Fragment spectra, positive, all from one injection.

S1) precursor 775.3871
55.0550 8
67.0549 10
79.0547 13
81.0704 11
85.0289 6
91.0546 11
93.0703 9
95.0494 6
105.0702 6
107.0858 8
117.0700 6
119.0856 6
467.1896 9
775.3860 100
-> Fragments with one fitting formula: 119.0856 C9H11+, 117.0700 C9H9+, 107.0858 C8H11+, 105.0702 C8H9+, 95.0494 C6H7O+, 93.0703 C7H9+, 91.0546 C7H7+, 85.0289 C4H5O2+, 81.0704 C6H9+, 79.0547 C6H7+, 67.0549 C5H7+. Energy setting: 27.5.

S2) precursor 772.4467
55.0551 27 C4H7+
67.0549 30 C5H7+
79.0548 34 C6H7+
81.0705 32 C6H9+
91.0547 33 C7H7+
93.0703 37 C7H9+
105.0702 29 C8H9+
145.1010 26 C11H13+
163.1115 33 C11H15O+
275.2003 51 C18H27O2+
283.1536 100 C15H23O5+
349.2367 35 C21H33O4+
557.3466 45
575.3572 45 C33H51O8+
-> Likely formula C39H62O14 ([M+NH4]+, ion C39H66NO14+). Confidence 0.80. Energy setting: 27.5.

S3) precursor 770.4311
67.0550 37 C5H7+
79.0549 47 C6H7+
81.0341 47 C5H5O+
81.0704 67 C6H9+
91.0547 48 C7H7+
95.0496 49 C6H7O+
105.0339 86 C7H5O+
105.0703 33 C8H9+
211.1325 42 C12H19O3+
285.1693 34 C15H25O5+
289.1792 35 C18H25O3+
363.2160 48 C21H31O5+
555.3306 53
573.3419 100 C33H49O8+
-> Likely formula C39H60O14 ([M+NH4]+, ion C39H64NO14+). Confidence 0.74. Energy setting: 27.5.

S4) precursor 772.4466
55.0550 39 C4H7+
67.0549 62 C5H7+
79.0548 63 C6H7+
81.0704 87 C6H9+
91.0546 56 C7H7+
93.0703 68 C7H9+
105.0701 41 C8H9+
107.0857 43 C8H11+
163.1116 44 C11H15O+
275.2001 40 C18H27O2+
283.1535 100 C15H23O5+
477.2838 65 C27H41O7+
557.3466 49
575.3568 43 C33H51O8+
-> Likely formula C39H62O14 ([M+NH4]+, ion C39H66NO14+). Confidence 0.82. Energy setting: 27.5.

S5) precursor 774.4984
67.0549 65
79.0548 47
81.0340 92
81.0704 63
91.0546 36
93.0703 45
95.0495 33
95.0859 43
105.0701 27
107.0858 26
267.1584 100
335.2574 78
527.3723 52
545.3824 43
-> Fragments with one fitting formula: 107.0858 C8H11+, 105.0701 C8H9+, 95.0859 C7H11+, 95.0495 C6H7O+, 93.0703 C7H9+, 91.0546 C7H7+, 81.0704 C6H9+, 81.0340 C5H5O+, 79.0548 C6H7+, 67.0549 C5H7+. Energy setting: 27.5.

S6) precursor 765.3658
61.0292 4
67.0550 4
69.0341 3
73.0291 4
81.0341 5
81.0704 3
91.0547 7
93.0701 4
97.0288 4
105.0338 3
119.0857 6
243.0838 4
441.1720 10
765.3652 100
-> Fragments with one fitting formula: 119.0857 C9H11+, 97.0288 C5H5O2+, 93.0701 C7H9+, 91.0547 C7H7+, 81.0704 C6H9+, 81.0341 C5H5O+, 73.0291 C3H5O2+, 69.0341 C4H5O+, 67.0550 C5H7+, 61.0292 C2H5O2+. Energy setting: 27.5.

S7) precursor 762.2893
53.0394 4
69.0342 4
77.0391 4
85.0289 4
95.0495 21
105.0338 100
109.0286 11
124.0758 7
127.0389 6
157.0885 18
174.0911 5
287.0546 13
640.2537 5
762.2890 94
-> Fragments with one fitting formula: 127.0389 C6H7O3+, 124.0758 C7H10NO+, 109.0286 C6H5O2+, 95.0495 C6H7O+. Energy setting: 27.5.

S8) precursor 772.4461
67.0549 54 C5H7+
79.0548 63 C6H7+
81.0341 43 C5H5O+
81.0704 80 C6H9+
91.0547 67 C7H7+
93.0703 66 C7H9+
95.0496 59 C6H7O+
105.0701 52 C8H9+
107.0857 53 C8H11+
163.1116 51 C11H15O+
283.1531 88 C15H23O5+
291.1948 45 C18H27O3+
557.3452 55
575.3548 100
-> Likely formula C39H62O14 ([M+NH4]+, ion C39H66NO14+). Confidence 0.80. Energy setting: 27.5.

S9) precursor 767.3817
61.0292 5 C2H5O2+
73.0292 5 C3H5O2+
85.0288 7 C4H5O2+
97.0287 6 C5H5O2+
129.0546 7 C6H9O3+
301.0892 6 C11H18NaO8+
315.1048 6 C12H20NaO8+
333.2041 8 C18H30NaO4+
357.1512 15 C15H26NaO8+
551.2816 20 C27H44NaO10+
597.2867 6 C28H46NaO12+
623.3027 25 C30H48NaO12+
665.3499 7 C33H54NaO12+
767.3799 100 precursor
-> Tentative composition C37H60NaO15+. Confidence 0.58. Energy setting: 27.5.

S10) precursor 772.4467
55.0550 29 C4H7+
67.0550 41 C5H7+
79.0548 49 C6H7+
81.0705 89 C6H9+
91.0547 39 C7H7+
93.0703 46 C7H9+
107.0858 30 C8H11+
163.1117 33 C11H15O+
275.2003 65 C18H27O2+
283.1536 100 C15H23O5+
349.2366 34 C21H33O4+
367.2475 41 C21H35O5+
557.3469 87
575.3573 86 C33H51O8+
-> Likely formula C39H62O14 ([M+NH4]+, ion C39H66NO14+). Confidence 0.80. Energy setting: 27.5.

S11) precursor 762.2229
69.0342 9 C4H5O+
70.0658 100 C4H8N+
97.0288 7 C5H5O2+
105.0338 6 C7H5O+
109.0286 4 C6H5O2+
112.0759 91 C6H10NO+
115.0391 6 C5H7O3+
140.0704 64 C7H10NO2+
158.0810 9 C7H12NO3+
284.1125 13 C13H18NO6+
287.0545 16 C15H11O6+
-> Tentative composition C35H40NO18+. Confidence 0.79. Energy setting: 27.5.

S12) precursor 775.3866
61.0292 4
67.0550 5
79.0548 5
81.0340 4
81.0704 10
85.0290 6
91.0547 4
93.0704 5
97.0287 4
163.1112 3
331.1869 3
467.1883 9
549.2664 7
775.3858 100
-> Fragments with one fitting formula: 97.0287 C5H5O2+, 93.0704 C7H9+, 91.0547 C7H7+, 85.0290 C4H5O2+, 81.0704 C6H9+, 81.0340 C5H5O+, 79.0548 C6H7+, 67.0550 C5H7+. Energy setting: 27.5.

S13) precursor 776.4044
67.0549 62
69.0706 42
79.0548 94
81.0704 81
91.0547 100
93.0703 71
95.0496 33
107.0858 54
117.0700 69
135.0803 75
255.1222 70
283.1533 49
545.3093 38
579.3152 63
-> Fragments with one fitting formula: 117.0700 C9H9+, 107.0858 C8H11+, 95.0496 C6H7O+, 93.0703 C7H9+, 91.0547 C7H7+, 81.0704 C6H9+, 79.0548 C6H7+, 69.0706 C5H9+, 67.0549 C5H7+. Energy setting: 27.5.

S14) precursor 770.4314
55.0551 35 C4H7+
67.0550 36 C5H7+
69.0706 27 C5H9+
79.0548 40 C6H7+
81.0705 37 C6H9+
91.0548 30 C7H7+
93.0704 40 C7H9+
105.0701 23 C8H9+
107.0859 23 C8H11+
119.0856 20 C9H11+
283.1534 91 C15H23O5+
291.1951 100 C18H27O3+
365.2319 50 C21H33O5+
573.3417 92 C33H49O8+
-> Likely formula C39H60O14 ([M+NH4]+, ion C39H64NO14+). Confidence 0.75. Energy setting: 27.5.

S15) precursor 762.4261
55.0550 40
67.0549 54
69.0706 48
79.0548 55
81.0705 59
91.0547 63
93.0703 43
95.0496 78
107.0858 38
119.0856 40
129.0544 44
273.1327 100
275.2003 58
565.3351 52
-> Fragments with one fitting formula: 119.0856 C9H11+, 107.0858 C8H11+, 95.0496 C6H7O+, 93.0703 C7H9+, 91.0547 C7H7+, 81.0705 C6H9+, 79.0548 C6H7+, 69.0706 C5H9+, 67.0549 C5H7+. Energy setting: 27.5.

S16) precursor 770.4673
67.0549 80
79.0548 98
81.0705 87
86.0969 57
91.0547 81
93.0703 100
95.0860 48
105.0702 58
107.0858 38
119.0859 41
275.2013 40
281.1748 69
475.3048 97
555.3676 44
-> Fragments with one fitting formula: 119.0859 C9H11+, 107.0858 C8H11+, 105.0702 C8H9+, 95.0860 C7H11+, 93.0703 C7H9+, 91.0547 C7H7+, 86.0969 C5H12N+, 81.0705 C6H9+, 79.0548 C6H7+, 67.0549 C5H7+. Energy setting: 27.5.

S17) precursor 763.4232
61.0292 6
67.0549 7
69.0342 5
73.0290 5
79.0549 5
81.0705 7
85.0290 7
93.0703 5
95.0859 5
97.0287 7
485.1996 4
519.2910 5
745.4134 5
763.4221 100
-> Losses from the precursor: H2O to 745.4134. Fragments with one fitting formula: 97.0287 C5H5O2+, 95.0859 C7H11+, 93.0703 C7H9+, 85.0290 C4H5O2+, 81.0705 C6H9+, 79.0549 C6H7+, 73.0290 C3H5O2+, 69.0342 C4H5O+, 67.0549 C5H7+, 61.0292 C2H5O2+. Energy setting: 27.5.

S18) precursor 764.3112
85.0294 4 C4H5O2+
91.0548 4 C7H7+
95.0496 13 C6H7O+
105.0338 88 C7H5O+
111.0809 4 C7H11O+
160.0757 5 C10H10NO+
354.1692 15 C21H24NO4+
512.2645 6 C29H38NO7+
540.2596 5 C30H38NO8+
572.2843 27 C31H42NO9+
764.3105 100 precursor
-> Likely formula C37H49NO16 ([M+H]+, ion C37H50NO16+). Confidence 0.75. Energy setting: 27.5.

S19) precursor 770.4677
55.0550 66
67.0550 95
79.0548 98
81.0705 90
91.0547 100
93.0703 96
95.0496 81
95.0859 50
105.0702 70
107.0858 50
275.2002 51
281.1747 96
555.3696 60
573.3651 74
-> Fragments with one fitting formula: 107.0858 C8H11+, 105.0702 C8H9+, 95.0859 C7H11+, 95.0496 C6H7O+, 93.0703 C7H9+, 91.0547 C7H7+, 81.0705 C6H9+, 79.0548 C6H7+, 67.0550 C5H7+, 55.0550 C4H7+. Energy setting: 27.5.

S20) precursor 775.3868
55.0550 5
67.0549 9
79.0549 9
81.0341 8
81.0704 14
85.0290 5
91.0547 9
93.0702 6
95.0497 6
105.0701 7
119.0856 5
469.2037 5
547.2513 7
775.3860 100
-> Fragments with one fitting formula: 119.0856 C9H11+, 105.0701 C8H9+, 95.0497 C6H7O+, 93.0702 C7H9+, 91.0547 C7H7+, 85.0290 C4H5O2+, 81.0704 C6H9+, 81.0341 C5H5O+, 79.0549 C6H7+, 67.0549 C5H7+. Energy setting: 27.5.

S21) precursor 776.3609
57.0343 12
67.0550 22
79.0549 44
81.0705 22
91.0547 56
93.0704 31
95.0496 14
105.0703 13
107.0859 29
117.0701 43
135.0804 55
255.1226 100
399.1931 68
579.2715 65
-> Fragments with one fitting formula: 135.0804 C9H11O+, 117.0701 C9H9+, 107.0859 C8H11+, 105.0703 C8H9+, 95.0496 C6H7O+, 93.0704 C7H9+, 91.0547 C7H7+, 81.0705 C6H9+, 79.0549 C6H7+, 67.0550 C5H7+. Energy setting: 27.5.

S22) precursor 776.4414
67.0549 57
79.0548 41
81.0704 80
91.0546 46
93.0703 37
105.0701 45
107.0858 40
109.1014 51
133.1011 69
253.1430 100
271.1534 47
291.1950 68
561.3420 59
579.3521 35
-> Fragments with one fitting formula: 133.1011 C10H13+, 109.1014 C8H13+, 107.0858 C8H11+, 105.0701 C8H9+, 93.0703 C7H9+, 91.0546 C7H7+, 81.0704 C6H9+, 79.0548 C6H7+, 67.0549 C5H7+. Energy setting: 27.5.

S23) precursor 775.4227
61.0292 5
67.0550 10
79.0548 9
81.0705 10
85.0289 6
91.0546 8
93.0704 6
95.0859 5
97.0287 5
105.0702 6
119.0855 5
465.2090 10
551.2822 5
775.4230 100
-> Fragments with one fitting formula: 119.0855 C9H11+, 105.0702 C8H9+, 97.0287 C5H5O2+, 95.0859 C7H11+, 93.0704 C7H9+, 91.0546 C7H7+, 85.0289 C4H5O2+, 81.0705 C6H9+, 79.0548 C6H7+, 67.0550 C5H7+, 61.0292 C2H5O2+. Energy setting: 27.5.

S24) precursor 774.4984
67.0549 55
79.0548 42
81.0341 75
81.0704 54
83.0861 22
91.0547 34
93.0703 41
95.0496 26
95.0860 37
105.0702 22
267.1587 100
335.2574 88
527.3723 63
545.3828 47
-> Fragments with one fitting formula: 105.0702 C8H9+, 95.0860 C7H11+, 95.0496 C6H7O+, 93.0703 C7H9+, 91.0547 C7H7+, 83.0861 C6H11+, 81.0704 C6H9+, 81.0341 C5H5O+, 79.0548 C6H7+, 67.0549 C5H7+. Energy setting: 27.5.

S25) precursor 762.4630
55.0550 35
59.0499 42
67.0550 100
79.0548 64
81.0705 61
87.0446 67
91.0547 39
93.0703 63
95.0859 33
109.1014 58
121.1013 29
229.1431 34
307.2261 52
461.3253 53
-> Fragments with one fitting formula: 121.1013 C9H13+, 109.1014 C8H13+, 95.0859 C7H11+, 93.0703 C7H9+, 91.0547 C7H7+, 87.0446 C4H7O2+, 81.0705 C6H9+, 79.0548 C6H7+, 67.0550 C5H7+, 59.0499 C3H7O+. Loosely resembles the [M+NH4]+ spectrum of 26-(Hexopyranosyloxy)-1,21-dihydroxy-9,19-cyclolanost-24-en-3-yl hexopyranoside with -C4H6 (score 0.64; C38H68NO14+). Energy setting: 27.5.

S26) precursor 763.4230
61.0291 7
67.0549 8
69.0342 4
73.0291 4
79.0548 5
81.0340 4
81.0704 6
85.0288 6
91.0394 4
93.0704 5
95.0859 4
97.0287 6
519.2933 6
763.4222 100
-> Fragments with one fitting formula: 97.0287 C5H5O2+, 95.0859 C7H11+, 93.0704 C7H9+, 91.0394 C3H7O3+, 85.0288 C4H5O2+, 81.0704 C6H9+, 81.0340 C5H5O+, 79.0548 C6H7+, 73.0291 C3H5O2+, 69.0342 C4H5O+, 67.0549 C5H7+, 61.0291 C2H5O2+. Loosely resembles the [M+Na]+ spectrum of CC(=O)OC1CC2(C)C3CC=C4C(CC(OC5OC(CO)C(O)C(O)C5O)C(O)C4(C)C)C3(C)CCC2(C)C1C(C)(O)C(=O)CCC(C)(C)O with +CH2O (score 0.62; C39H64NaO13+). Energy setting: 27.5.

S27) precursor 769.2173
55.0187 11 C3H3O+
69.0342 9 C4H5O+
85.0289 7 C4H5O2+
97.0288 11 C5H5O2+
115.0391 23 C5H7O3+
175.0599 11 C7H11O5+
287.0544 100 C15H11O6+
433.1119 5 C21H21O10+
-> Tentatively CC(=O)OC1C(C)OC(OCC2OC(Oc3c(-c4ccc(O)cc4)oc4cc(O)cc(O)c4c3=O)C(OC3OCC(O)C(O)C3O)C(O)C2O)C(O)C1O or a related isomer (C34H40O20, [M+H]+). Class: Flavonoids. Confidence 0.52. Energy setting: 27.5.

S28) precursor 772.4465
55.0550 35 C4H7+
67.0549 31 C5H7+
79.0548 41 C6H7+
81.0704 35 C6H9+
93.0703 45 C7H9+
95.0495 60 C6H7O+
107.0858 33 C8H11+
163.1115 43 C11H15O+
223.1326 33 C13H19O3+
275.2003 50 C18H27O2+
283.1535 100 C15H23O5+
293.2105 36 C18H29O3+
367.2473 38 C21H35O5+
575.3570 87 C33H51O8+
-> Likely formula C39H62O14 ([M+NH4]+, ion C39H66NO14+). Confidence 0.79. Energy setting: 27.5.

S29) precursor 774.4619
67.0549 63 C5H7+
79.0548 61 C6H7+
81.0340 77 C5H5O+
81.0704 100 C6H9+
91.0546 64 C7H7+
93.0703 49 C7H9+
95.0495 51 C6H7O+
105.0702 51 C8H9+
119.0857 43 C9H11+
211.1326 51 C12H19O3+
275.2000 56 C18H27O2+
285.1692 74 C15H25O5+
559.3620 72
577.3739 57 C33H53O8+
-> Likely formula C39H64O14 ([M+NH4]+, ion C39H68NO14+). Confidence 0.80. Energy setting: 27.5.

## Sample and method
Study organism: Aconitum carmichaelii
Instrument: Q Exactive
Dataset: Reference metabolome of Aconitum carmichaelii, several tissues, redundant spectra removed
